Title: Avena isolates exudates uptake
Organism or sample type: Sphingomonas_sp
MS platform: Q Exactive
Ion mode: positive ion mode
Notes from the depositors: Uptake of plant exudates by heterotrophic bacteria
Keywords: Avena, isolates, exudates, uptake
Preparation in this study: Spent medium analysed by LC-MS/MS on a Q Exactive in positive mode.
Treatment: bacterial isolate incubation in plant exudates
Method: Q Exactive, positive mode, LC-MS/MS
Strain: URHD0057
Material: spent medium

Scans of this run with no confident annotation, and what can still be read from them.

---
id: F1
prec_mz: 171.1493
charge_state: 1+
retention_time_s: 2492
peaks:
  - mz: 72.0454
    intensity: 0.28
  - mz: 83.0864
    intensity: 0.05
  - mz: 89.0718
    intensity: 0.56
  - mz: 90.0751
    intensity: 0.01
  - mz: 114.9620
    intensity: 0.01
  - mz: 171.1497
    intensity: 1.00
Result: Low-mass fragments fit 89.0718 C3H9N2O+, 83.0864 C6H11+, 72.0454 C3H6NO+.

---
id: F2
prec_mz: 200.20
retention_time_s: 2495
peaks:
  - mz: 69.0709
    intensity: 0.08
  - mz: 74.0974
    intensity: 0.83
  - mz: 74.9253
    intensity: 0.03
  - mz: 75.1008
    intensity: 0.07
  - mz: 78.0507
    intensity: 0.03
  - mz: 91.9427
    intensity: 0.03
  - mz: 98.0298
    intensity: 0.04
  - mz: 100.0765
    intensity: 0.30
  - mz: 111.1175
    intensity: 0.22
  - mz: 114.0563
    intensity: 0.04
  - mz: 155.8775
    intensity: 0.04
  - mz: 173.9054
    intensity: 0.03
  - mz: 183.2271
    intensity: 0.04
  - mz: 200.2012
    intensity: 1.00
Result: Low-mass fragments fit 111.1175 C8H15+, 100.0765 C5H10NO+, 74.0974 C4H12N+, 69.0709 C5H9+.

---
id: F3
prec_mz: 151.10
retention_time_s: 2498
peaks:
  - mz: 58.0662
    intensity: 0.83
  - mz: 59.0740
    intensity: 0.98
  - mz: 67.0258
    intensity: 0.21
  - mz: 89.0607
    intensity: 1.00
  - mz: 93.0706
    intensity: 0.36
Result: Low-mass fragments fit 93.0706 C7H9+.

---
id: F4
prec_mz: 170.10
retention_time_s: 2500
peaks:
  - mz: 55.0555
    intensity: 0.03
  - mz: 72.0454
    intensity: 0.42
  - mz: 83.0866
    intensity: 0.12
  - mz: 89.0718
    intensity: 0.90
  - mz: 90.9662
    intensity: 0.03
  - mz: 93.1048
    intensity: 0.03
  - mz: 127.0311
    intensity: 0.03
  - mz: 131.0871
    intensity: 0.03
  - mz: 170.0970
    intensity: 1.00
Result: Low-mass fragments fit 83.0866 C6H11+.

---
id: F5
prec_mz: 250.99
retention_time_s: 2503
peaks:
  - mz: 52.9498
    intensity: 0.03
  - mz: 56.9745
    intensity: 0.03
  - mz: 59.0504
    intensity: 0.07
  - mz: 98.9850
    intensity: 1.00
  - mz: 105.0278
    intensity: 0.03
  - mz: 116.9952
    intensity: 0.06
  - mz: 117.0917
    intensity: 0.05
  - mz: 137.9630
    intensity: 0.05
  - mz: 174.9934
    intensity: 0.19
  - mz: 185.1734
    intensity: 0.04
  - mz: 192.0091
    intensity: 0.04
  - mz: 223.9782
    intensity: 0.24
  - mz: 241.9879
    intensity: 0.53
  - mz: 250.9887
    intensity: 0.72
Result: Likely inorganic or metal-containing ion. Estimated probability 0.80.

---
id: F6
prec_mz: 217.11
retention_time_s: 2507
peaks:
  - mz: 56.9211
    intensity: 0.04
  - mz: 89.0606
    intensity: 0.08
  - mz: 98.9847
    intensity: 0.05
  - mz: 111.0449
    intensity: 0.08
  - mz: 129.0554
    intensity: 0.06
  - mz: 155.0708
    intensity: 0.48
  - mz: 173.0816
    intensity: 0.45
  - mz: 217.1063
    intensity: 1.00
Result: Not annotated.

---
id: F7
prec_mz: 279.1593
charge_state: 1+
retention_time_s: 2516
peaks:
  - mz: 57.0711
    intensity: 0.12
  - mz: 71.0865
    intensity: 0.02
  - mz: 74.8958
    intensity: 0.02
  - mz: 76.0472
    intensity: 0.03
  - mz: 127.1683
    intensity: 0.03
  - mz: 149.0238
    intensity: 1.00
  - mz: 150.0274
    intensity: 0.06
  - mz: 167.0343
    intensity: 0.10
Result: No confident match or formula.

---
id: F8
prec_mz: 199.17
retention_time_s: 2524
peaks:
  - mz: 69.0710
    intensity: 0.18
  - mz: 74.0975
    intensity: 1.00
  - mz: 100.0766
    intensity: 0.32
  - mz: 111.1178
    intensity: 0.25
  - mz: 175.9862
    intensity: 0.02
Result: Low-mass fragments fit 111.1178 C8H15+.

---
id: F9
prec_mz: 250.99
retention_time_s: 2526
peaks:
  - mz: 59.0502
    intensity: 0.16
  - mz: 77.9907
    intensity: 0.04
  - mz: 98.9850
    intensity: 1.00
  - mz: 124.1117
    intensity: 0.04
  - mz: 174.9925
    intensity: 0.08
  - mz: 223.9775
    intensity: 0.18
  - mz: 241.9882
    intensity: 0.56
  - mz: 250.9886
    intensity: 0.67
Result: Likely inorganic or metal-containing ion. Estimated probability 0.80.

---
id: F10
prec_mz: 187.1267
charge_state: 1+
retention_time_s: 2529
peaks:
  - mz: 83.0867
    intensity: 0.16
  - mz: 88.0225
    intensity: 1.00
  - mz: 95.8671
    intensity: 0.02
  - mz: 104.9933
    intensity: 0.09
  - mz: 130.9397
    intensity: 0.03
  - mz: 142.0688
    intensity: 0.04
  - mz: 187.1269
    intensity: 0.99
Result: Low-mass fragments fit 83.0867 C6H11+.

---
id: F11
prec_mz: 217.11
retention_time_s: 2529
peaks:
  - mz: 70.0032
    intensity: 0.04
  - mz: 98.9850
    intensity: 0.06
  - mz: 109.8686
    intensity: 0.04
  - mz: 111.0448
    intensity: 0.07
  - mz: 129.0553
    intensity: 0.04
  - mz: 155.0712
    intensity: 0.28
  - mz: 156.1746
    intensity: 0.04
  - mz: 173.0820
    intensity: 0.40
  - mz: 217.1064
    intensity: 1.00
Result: No confident match or formula.

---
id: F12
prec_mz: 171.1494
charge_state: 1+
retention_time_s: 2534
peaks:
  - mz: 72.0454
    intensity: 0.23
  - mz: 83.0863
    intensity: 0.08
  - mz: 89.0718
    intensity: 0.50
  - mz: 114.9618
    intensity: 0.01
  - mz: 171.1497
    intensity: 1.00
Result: Low-mass fragments fit 89.0718 C3H9N2O+, 83.0863 C6H11+, 72.0454 C3H6NO+.

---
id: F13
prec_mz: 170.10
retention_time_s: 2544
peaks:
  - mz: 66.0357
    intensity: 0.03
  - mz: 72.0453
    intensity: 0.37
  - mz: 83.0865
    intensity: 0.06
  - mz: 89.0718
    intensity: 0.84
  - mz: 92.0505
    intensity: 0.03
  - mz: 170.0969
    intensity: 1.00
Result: Low-mass fragments fit 83.0865 C6H11+.

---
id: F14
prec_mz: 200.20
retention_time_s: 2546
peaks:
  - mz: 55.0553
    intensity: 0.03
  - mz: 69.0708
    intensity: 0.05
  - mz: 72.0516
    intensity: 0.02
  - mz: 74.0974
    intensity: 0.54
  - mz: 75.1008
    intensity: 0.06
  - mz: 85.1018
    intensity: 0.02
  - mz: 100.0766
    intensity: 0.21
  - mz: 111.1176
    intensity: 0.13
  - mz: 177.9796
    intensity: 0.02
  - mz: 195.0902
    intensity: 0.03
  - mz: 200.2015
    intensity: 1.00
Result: Low-mass fragments fit 111.1176 C8H15+, 100.0766 C5H10NO+, 74.0974 C4H12N+, 69.0708 C5H9+.

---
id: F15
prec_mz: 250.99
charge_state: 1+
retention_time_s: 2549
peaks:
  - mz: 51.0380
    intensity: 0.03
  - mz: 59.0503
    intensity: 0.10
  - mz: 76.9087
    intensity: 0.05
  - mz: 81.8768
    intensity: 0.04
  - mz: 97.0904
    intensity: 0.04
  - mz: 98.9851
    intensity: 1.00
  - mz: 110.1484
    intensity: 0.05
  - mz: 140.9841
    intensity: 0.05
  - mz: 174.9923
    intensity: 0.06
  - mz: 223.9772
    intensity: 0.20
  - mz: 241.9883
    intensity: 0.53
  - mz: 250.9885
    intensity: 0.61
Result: Likely inorganic or metal-containing ion. Estimated probability 0.80.

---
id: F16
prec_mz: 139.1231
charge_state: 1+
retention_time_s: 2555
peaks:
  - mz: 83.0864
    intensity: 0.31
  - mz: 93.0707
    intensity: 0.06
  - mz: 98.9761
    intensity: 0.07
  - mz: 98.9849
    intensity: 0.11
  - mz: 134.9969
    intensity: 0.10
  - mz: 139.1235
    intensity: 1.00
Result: Low-mass fragments fit 93.0707 C7H9+, 83.0864 C6H11+.

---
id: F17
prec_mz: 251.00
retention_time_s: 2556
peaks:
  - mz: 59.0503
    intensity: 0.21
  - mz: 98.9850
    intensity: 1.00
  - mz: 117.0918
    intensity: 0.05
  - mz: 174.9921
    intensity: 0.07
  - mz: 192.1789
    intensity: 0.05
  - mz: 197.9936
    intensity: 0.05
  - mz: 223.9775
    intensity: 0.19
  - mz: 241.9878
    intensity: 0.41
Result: Likely inorganic or metal-containing ion. Estimated probability 0.80.

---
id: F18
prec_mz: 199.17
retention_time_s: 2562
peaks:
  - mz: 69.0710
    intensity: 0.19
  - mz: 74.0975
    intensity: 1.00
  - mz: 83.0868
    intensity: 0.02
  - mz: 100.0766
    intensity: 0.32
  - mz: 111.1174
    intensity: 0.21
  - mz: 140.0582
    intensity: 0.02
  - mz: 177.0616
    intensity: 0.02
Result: Low-mass fragments fit 111.1174 C8H15+, 69.0710 C5H9+.

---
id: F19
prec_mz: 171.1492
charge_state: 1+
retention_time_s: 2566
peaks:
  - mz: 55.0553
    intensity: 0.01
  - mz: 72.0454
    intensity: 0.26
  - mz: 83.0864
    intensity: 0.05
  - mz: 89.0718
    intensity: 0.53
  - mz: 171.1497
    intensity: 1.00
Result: Low-mass fragments fit 89.0718 C3H9N2O+, 83.0864 C6H11+, 72.0454 C3H6NO+.

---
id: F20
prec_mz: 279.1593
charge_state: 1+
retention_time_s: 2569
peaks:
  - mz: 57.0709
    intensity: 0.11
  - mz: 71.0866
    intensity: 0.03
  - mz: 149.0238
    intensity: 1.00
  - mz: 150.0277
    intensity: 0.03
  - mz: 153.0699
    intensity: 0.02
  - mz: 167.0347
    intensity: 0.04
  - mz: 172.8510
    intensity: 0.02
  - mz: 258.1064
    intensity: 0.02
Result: Low-mass fragments fit 57.0709 C4H9+.

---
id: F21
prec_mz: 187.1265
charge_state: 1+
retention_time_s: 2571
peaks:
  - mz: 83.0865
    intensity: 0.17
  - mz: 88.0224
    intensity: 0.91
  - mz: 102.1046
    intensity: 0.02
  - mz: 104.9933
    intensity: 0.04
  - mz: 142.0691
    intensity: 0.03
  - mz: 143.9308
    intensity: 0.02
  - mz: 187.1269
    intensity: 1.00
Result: Low-mass fragments fit 83.0865 C6H11+.

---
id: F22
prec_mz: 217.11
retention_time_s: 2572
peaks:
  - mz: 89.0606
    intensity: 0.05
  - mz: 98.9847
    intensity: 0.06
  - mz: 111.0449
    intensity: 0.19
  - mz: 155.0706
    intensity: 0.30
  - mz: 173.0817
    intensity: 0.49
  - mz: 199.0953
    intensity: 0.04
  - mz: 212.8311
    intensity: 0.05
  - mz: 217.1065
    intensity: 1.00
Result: No confident match or formula.

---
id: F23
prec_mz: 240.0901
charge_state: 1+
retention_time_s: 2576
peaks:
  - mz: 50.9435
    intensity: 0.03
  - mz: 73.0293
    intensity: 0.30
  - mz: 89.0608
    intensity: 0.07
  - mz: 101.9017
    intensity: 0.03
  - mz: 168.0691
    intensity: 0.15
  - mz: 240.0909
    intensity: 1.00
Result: Low-mass fragments fit 89.0608 C4H9O2+, 73.0293 C3H5O2+.

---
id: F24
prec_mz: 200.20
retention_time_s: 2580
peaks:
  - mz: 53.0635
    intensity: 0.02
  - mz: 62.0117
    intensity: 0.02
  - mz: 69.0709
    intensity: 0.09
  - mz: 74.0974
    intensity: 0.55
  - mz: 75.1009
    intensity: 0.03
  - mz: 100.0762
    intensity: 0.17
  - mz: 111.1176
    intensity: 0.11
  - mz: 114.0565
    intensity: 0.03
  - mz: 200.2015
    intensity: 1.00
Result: Low-mass fragments fit 111.1176 C8H15+, 100.0762 C5H10NO+, 74.0974 C4H12N+, 69.0709 C5H9+.
